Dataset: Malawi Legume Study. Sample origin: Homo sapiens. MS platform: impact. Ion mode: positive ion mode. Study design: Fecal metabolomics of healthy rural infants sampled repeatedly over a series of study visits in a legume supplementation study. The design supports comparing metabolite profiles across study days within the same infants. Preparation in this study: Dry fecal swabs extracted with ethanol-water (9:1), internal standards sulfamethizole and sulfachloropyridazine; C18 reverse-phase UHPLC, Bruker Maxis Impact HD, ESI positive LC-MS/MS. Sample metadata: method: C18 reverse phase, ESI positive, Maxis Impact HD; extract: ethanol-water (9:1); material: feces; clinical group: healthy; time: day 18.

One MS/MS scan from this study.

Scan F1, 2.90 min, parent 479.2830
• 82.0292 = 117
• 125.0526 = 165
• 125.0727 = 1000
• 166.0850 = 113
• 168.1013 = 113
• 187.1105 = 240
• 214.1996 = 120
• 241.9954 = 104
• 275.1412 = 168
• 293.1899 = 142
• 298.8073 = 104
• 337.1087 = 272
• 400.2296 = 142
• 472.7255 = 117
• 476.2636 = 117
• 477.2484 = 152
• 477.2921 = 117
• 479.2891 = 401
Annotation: Fragments with one fitting formula: 82.0292 C4H4NO+.
